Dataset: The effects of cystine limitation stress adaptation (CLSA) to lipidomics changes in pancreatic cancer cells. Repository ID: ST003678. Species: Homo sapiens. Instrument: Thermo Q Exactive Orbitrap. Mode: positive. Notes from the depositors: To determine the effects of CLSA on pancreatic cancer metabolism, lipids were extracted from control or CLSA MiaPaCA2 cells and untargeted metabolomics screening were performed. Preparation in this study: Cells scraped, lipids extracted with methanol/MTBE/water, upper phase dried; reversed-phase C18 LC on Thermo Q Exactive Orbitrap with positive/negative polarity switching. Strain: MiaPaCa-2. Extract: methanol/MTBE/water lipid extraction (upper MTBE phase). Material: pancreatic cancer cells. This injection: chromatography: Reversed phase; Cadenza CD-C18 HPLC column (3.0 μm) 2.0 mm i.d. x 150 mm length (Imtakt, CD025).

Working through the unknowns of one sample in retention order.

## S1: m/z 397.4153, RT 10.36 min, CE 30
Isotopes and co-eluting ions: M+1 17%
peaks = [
    (88.1127, 1.00, "C5H14N+"),
    (209.0783, 0.17),
    (102.1282, 0.16, "C6H16N+"),
    (310.3101, 0.10, "C20H40NO+ (C5H13N lost)"),
    (123.0419, 0.09),
    (74.0971, 0.06, "C4H12N+"),
    (60.0816, 0.04, "C3H10N+"),
    (207.0996, 0.04)
]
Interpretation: Ion formula probably C25H53N2O+. Estimated probability 0.70.
Structure candidates for C25H49NO [M+NH4]+, most likely first: amylamine-C20:1, CCCCCCCCC=CCCCCCCCCCC(=O)NCCCCC 0.30 | N-[(Z)-octadec-9-enyl]heptanamide, CCCCCCCCC=CCCCCCCCCNC(=O)CCCCCC 0.03 | none of these 0.67

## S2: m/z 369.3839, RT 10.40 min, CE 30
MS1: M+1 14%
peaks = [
    (310.3104, 1.00, "C20H40NO+ (C3H9N lost)"),
    (60.0816, 0.49, "C3H10N+"),
    (209.0783, 0.39),
    (102.1281, 0.34, "C6H16N+"),
    (123.0807, 0.16, "C8H11O+"),
    (88.1127, 0.15, "C5H14N+"),
    (59.0612, 0.12, "C2H7N2+"),
    (99.0446, 0.07),
    (97.0652, 0.07, "C6H9O+"),
    (101.0601, 0.06)
]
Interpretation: Likely formula C23H49N2O ([M]+, ion C23H49N2O+). Estimated probability 0.85.
Structure candidates for C23H49N2O [M]+, most likely first: 3-(heptadecanoylamino)propyl-trimethylazanium, CCCCCCCCCCCCCCCCC(=O)NCCC[N+](C)(C)C 0.14 | trimethyl-[2-(octadecanoylamino)ethyl]azanium, CCCCCCCCCCCCCCCCCC(=O)NCC[N+](C)(C)C 0.05 | none of these 0.81

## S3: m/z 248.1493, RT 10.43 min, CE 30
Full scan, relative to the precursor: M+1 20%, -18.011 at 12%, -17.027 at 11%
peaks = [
    (74.0971, 1.00),
    (101.0601, 0.72, "C5H9O2+"),
    (59.0500, 0.72, "C3H7O+"),
    (71.0499, 0.63, "C4H7O+"),
    (113.0600, 0.59, "C6H9O2+"),
    (99.0444, 0.55, "C5H7O2+"),
    (60.0816, 0.52),
    (97.0652, 0.49, "C6H9O+"),
    (171.0651, 0.39, "C8H11O4+ (C3H11NO lost)"),
    (57.0344, 0.38, "C3H5O+")
]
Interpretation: Ion formula probably C11H22NO5+. Estimated probability 0.87.

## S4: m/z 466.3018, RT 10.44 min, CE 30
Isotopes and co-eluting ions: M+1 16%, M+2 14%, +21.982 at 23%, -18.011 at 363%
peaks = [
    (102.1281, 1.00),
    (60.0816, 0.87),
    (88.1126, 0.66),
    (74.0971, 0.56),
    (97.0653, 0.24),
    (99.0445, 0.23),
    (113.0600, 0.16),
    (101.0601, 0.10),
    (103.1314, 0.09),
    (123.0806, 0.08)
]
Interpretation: Formula candidates: C22H44NO9+ 0.84. Assuming C22H44NO9+: fragments: 123.0806 C8H11O+, 113.0600 C6H9O2+, 101.0601 C5H9O2+, 99.0445 C5H7O2+, 97.0653 C6H9O+.

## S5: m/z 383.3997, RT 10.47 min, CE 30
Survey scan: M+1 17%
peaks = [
    (74.0971, 1.00, "C4H12N+"),
    (310.3106, 0.51, "C20H40NO+ (C4H11N lost)"),
    (102.1281, 0.31, "C6H16N+"),
    (121.0626, 0.12),
    (88.1126, 0.11, "C5H14N+"),
    (123.0418, 0.10),
    (60.0815, 0.09, "C3H10N+"),
    (95.0862, 0.04, "C7H11+"),
    (137.0573, 0.04),
    (97.0653, 0.03)
]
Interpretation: Ion formula probably C24H51N2O+. Estimated probability 0.60.

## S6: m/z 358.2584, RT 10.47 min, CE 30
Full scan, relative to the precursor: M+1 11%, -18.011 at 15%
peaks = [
    (88.1126, 1.00, "C5H14N+"),
    (102.1281, 0.99, "C6H16N+"),
    (60.0816, 0.90, "C3H10N+"),
    (74.0971, 0.43, "C4H12N+"),
    (85.1018, 0.09, "C6H13+"),
    (97.0653, 0.06, "C6H9O+"),
    (99.0445, 0.05, "C5H7O2+"),
    (123.0805, 0.05, "C8H11O+"),
    (101.0602, 0.04, "C5H9O2+"),
    (71.0863, 0.04)
]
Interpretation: Ion formula probably C19H36NO5+. Estimated probability 0.79.

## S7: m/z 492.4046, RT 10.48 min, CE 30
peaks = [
    (102.1282, 1.00),
    (74.0971, 0.20),
    (85.1018, 0.11, "C6H13+"),
    (60.0816, 0.11),
    (88.1126, 0.10)
]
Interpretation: Ion formula probably C30H54NO4+. Estimated probability 0.81. The spectrum may be mixed.

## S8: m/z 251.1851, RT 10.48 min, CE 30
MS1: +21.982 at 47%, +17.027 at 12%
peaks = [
    (59.0500, 1.00, "C3H7O+"),
    (98.9847, 0.14),
    (117.0913, 0.10, "C6H13O2+"),
    (57.0343, 0.06, "C3H5O+"),
    (123.0806, 0.06, "C8H11O+"),
    (167.1067, 0.05, "C10H15O2+ (C2H12O3 lost)"),
    (241.9873, 0.04),
    (125.0599, 0.03)
]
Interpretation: Tentatively Tetrapropylene glycol, CC(O)COC(C)COC(C)COC(C)CO or a related isomer (C12H26O5, [M+H]+). Estimated probability 0.51.
Structure candidates for C12H26O5 [M+H]+, most likely first: Tetrapropylene glycol, CC(O)COC(C)COC(C)COC(C)CO 0.32 | CC(O)COCC(C)OC(C)COCC(C)O 0.07 | 1-[2-[2-(2-hydroxypropoxy)propoxy]propoxy]propan-2-ol, CC(O)COCC(C)OCC(C)OCC(C)O 0.06 | 3-[3-[3-(3-hydroxypropoxy)propoxy]propoxy]propan-1-ol, OCCCOCCCOCCCOCCCO 0.04 | none of these 0.51

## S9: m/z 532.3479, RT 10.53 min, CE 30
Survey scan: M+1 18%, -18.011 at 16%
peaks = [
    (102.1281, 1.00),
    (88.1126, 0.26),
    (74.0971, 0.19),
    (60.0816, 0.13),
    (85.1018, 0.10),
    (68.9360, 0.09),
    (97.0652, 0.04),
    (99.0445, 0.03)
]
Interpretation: Formula candidates: C27H50NO9+ 0.84. Low-mass fragments fit 102.1281 C6H16N+, 88.1126 C5H14N+, 85.1018 C6H13+, 74.0971 C4H12N+, 60.0816 C3H10N+.

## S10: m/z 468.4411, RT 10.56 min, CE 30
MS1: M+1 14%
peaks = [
    (368.3522, 1.00, "C23H46NO2+"),
    (468.4413, 0.51, "C29H58NO3+ (precursor)"),
    (311.2941, 0.30, "C20H39O2+"),
    (62.0608, 0.19, "C2H8NO+"),
    (328.3208, 0.18, "C20H42NO2+"),
    (102.1282, 0.14, "C6H16N+"),
    (60.0816, 0.12, "C3H10N+"),
    (88.1127, 0.11, "C5H14N+"),
    (74.0971, 0.10, "C4H12N+"),
    (85.0654, 0.06, "C5H9O+")
]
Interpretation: Tentatively CCCCCCCCCCCCCCCCCC(=O)OCCN1C(C)(C)CC(O)CC1(C)C or a related isomer (C29H57NO3, [M+H]+). Likely class: Fatty Acyls. Estimated probability 0.69.
Structure candidates for C29H57NO3 [M+H]+, most likely first: CCCCCCCCCCCCCCCCCC(=O)OCCN1C(C)(C)CC(O)CC1(C)C 0.69 | none of these 0.31

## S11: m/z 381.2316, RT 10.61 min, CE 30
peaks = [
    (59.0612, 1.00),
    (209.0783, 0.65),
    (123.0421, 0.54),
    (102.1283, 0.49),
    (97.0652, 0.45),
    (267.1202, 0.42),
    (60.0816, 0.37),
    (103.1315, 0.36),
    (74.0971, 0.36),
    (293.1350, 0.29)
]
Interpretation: Low-mass fragments fit 102.1283 C6H16N+, 97.0652 C6H9O+, 74.0971 C4H12N+, 60.0816 C3H10N+, 59.0612 C2H7N2+. The spectrum may be mixed.

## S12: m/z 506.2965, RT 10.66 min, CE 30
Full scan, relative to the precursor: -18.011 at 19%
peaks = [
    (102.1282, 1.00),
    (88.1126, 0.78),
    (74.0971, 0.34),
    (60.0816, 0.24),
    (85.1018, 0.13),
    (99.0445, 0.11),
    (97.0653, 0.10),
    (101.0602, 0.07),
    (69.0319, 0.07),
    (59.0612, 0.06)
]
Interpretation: Formula candidates: C24H44NO10+ 0.78. Assuming C24H44NO10+: fragments: 101.0602 C5H9O2+, 99.0445 C5H7O2+, 97.0653 C6H9O+, 85.1018 C6H13+.

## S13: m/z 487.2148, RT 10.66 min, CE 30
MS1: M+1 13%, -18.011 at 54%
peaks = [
    (209.0784, 1.00, "C9H14NaO4+"),
    (123.0419, 0.61, "C5H8NaO2+"),
    (137.0573, 0.43, "C6H10NaO2+"),
    (102.1281, 0.38),
    (59.0612, 0.35),
    (197.0783, 0.30, "C8H14NaO4+"),
    (69.0295, 0.22),
    (223.0941, 0.15, "C10H16NaO4+"),
    (283.1155, 0.13, "C12H20NaO6+"),
    (357.1516, 0.09, "C15H26NaO8+")
]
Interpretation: Ion formula probably C21H36NaO11+. This ion alone may not settle the call. Estimated probability 0.83.

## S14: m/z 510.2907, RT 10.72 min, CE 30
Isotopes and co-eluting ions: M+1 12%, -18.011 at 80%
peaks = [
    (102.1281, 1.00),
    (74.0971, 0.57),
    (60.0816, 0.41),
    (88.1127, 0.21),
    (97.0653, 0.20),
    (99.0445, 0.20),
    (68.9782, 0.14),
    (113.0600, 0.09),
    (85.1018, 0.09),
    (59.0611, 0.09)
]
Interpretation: Formula candidates: C23H44NO11+ 0.82. Assuming C23H44NO11+: main product ions: 113.0600 C6H9O2+, 99.0445 C5H7O2+, 97.0653 C6H9O+, 85.1018 C6H13+.

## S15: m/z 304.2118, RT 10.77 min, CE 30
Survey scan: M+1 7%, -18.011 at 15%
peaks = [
    (60.0816, 1.00),
    (102.1282, 0.74),
    (74.0971, 0.54),
    (88.1126, 0.42),
    (111.1172, 0.29, "C8H15+"),
    (113.0600, 0.15, "C6H9O2+"),
    (169.0860, 0.14),
    (99.0445, 0.13, "C5H7O2+"),
    (123.0806, 0.11, "C8H11O+"),
    (109.0651, 0.10, "C7H9O+")
]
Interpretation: Ion formula probably C15H30NO5+. The call may need more than this one scan. Estimated probability 0.76.

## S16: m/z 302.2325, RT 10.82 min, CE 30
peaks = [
    (102.1281, 1.00),
    (60.0816, 0.42),
    (88.1126, 0.32),
    (74.0971, 0.32),
    (99.0445, 0.16, "C5H7O2+"),
    (97.0652, 0.11, "C6H9O+"),
    (85.1018, 0.10, "C6H13+"),
    (101.0601, 0.08, "C5H9O2+"),
    (123.0805, 0.07, "C8H11O+"),
    (68.9078, 0.06)
]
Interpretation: Ion formula probably C16H32NO4+. Estimated probability 0.78. The spectrum may be mixed.

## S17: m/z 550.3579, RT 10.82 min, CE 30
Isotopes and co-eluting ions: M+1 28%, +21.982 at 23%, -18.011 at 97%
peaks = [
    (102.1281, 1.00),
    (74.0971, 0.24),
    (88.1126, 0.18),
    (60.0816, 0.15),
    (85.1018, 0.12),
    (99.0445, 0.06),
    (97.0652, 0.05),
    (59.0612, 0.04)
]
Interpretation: Formula candidates: C27H52NO10+ 0.70. Assuming C27H52NO10+: peaks explained: 99.0445 C5H7O2+, 97.0652 C6H9O+, 85.1018 C6H13+.

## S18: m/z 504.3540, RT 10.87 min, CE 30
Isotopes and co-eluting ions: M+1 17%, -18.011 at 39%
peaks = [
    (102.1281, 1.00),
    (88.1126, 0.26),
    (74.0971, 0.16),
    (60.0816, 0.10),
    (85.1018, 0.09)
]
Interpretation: Formula candidates: C26H50NO8+ 0.86. Assuming C26H50NO8+: peaks explained: 102.1281 C6H16N+, 88.1126 C5H14N+, 85.1018 C6H13+, 74.0971 C4H12N+, 60.0816 C3H10N+.

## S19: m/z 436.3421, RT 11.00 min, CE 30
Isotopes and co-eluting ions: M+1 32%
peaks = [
    (149.0233, 1.00, "C8H5O3+"),
    (71.0862, 0.20, "C5H11+"),
    (167.0339, 0.16, "C8H7O4+"),
    (57.0707, 0.13, "C4H9+"),
    (74.0971, 0.06),
    (102.1282, 0.04)
]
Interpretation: Likely formula C26H42O4 ([M+NH4]+, ion C26H46NO4+). Estimated probability 0.92.
Structure candidates for C26H42O4 [M+NH4]+, most likely first: Dinonyl phthalate, CCCCCCCCCOC(=O)c1ccccc1C(=O)OCCCCCCCCC 0.11 | Octyl decyl phthalate, CCCCCCCCCCOC(=O)c1ccccc1C(=O)OCCCCCCCC 0.05 | 1-O-heptyl 2-O-undecyl benzene-1,2-dicarboxylate, CCCCCCCCCCCOC(=O)c1ccccc1C(=O)OCCCCCCC 0.04 | bis(2-ethylheptyl) benzene-1,2-dicarboxylate, CCCCCC(CC)COC(=O)c1ccccc1C(=O)OCC(CC)CCCCC 0.03 | none of these 0.77

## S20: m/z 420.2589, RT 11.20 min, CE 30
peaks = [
    (60.0816, 1.00),
    (102.1282, 0.92),
    (171.1379, 0.67, "C10H19O2+"),
    (74.0971, 0.22),
    (85.1018, 0.12, "C6H13+"),
    (97.0653, 0.12, "C6H9O+"),
    (57.0707, 0.12, "C4H9+"),
    (99.0445, 0.12, "C5H7O2+"),
    (88.1126, 0.08),
    (101.0601, 0.06, "C5H9O2+")
]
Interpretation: Ion formula probably C20H38NO8+. The call may need more than this one scan. Estimated probability 0.71.

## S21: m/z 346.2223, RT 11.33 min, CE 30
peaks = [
    (102.1281, 1.00),
    (74.0971, 0.52),
    (60.0816, 0.32),
    (88.1126, 0.19),
    (113.0600, 0.08, "C6H9O2+"),
    (85.1018, 0.08, "C6H13+"),
    (99.0445, 0.06, "C5H7O2+"),
    (97.0653, 0.06, "C6H9O+"),
    (123.0807, 0.03)
]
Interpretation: Ion formula probably C17H32NO6+. Estimated probability 0.89. The spectrum may be mixed.

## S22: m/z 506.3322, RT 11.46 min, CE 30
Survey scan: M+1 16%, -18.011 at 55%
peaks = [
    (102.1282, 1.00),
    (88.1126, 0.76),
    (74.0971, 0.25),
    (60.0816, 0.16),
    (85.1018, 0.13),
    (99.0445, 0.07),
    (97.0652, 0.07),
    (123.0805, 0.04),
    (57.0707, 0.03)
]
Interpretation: Formula candidates: C25H48NO9+ 0.83. Assuming C25H48NO9+: main product ions: 123.0805 C8H11O+, 99.0445 C5H7O2+, 97.0652 C6H9O+, 85.1018 C6H13+.

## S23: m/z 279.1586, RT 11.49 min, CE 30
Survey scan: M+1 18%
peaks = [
    (149.0233, 1.00, "C8H5O3+"),
    (57.0707, 0.05, "C4H9+")
]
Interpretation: Likely formula C16H22O4 ([M+H]+, ion C16H23O4+). Estimated probability 0.99.
Structure candidates for C16H22O4 [M+H]+, most likely first: Dibutyl phthalate, CCCCOC(=O)c1ccccc1C(=O)OCCCC 0.30 | Diisobutyl phthalate, CC(C)COC(=O)c1ccccc1C(=O)OCC(C)C 0.11 | none of these 0.59

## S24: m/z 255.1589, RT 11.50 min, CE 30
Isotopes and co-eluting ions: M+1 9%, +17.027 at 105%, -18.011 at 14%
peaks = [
    (111.0444, 1.00, "C6H7O2+"),
    (97.0653, 0.95, "C6H9O+"),
    (123.0806, 0.93, "C8H11O+"),
    (95.0860, 0.81, "C7H11+"),
    (99.0445, 0.67, "C5H7O2+"),
    (191.1068, 0.57, "C12H15O2+ (C2H8O2 lost)"),
    (109.1016, 0.55, "C8H13+"),
    (167.1066, 0.51, "C10H15O2+ (C4H8O2 lost)"),
    (139.1116, 0.50, "C9H15O+"),
    (137.0961, 0.43, "C9H13O+")
]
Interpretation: Likely formula C14H22O4 ([M+H]+, ion C14H23O4+). Estimated probability 0.78.

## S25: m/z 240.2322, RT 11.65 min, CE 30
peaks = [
    (240.2320, 1.00, "C15H30NO+ (precursor)"),
    (100.1125, 0.37, "C6H14N+"),
    (86.0970, 0.17, "C5H12N+"),
    (140.1434, 0.09, "C9H18N+"),
    (68.9094, 0.08),
    (72.0815, 0.06, "C4H10N+"),
    (183.1859, 0.05),
    (123.0806, 0.04, "C8H11O+"),
    (69.0706, 0.03, "C5H9+"),
    (89.0603, 0.02)
]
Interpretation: Likely formula C15H29NO ([M+H]+, ion C15H30NO+). Estimated probability 0.75.

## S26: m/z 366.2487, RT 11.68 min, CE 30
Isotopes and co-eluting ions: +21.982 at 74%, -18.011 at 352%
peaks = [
    (60.0816, 1.00),
    (102.1281, 0.84),
    (88.1126, 0.32),
    (97.0652, 0.12, "C6H9O+"),
    (101.0600, 0.11, "C5H9O2+"),
    (74.0970, 0.11),
    (113.0600, 0.04, "C6H9O2+"),
    (85.1016, 0.04, "C6H13+"),
    (99.0444, 0.03)
]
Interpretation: Ion formula probably C17H36NO7+. Estimated probability 0.79.

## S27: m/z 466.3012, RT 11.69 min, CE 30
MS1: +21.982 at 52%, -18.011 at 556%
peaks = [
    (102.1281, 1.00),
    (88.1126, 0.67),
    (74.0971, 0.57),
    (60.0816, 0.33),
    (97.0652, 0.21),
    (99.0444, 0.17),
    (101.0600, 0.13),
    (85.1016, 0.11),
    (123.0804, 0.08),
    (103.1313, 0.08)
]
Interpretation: Formula candidates: C22H44NO9+ 0.74. Assuming C22H44NO9+: assigned ions: 123.0804 C8H11O+, 101.0600 C5H9O2+, 99.0444 C5H7O2+, 97.0652 C6H9O+, 85.1016 C6H13+.

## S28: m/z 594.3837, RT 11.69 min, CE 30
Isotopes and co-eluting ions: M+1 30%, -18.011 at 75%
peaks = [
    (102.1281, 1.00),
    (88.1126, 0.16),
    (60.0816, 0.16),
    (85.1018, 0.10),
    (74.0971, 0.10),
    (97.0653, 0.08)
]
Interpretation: Low-mass fragments fit 102.1281 C6H16N+, 97.0653 C6H9O+, 88.1126 C5H14N+, 85.1018 C6H13+, 74.0971 C4H12N+, 60.0816 C3H10N+.

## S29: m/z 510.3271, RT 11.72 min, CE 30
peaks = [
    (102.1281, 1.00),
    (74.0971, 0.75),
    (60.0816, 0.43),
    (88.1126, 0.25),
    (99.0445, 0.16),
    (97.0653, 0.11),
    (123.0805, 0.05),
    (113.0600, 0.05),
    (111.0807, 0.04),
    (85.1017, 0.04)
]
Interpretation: Formula candidates: C24H48NO10+ 0.71. Assuming C24H48NO10+: fragments: 123.0805 C8H11O+, 113.0600 C6H9O2+, 111.0807 C7H11O+, 99.0445 C5H7O2+, 97.0653 C6H9O+, 85.1017 C6H13+. The spectrum may be mixed.

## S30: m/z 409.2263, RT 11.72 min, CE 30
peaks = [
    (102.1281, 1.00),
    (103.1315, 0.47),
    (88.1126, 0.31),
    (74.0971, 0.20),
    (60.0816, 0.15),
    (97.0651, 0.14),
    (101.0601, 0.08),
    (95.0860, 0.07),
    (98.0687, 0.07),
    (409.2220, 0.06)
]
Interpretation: Ion formula probably C18H34NO9+. What was isolated is the M+1 isotope of that ion. Estimated probability 0.75. The spectrum may be mixed.
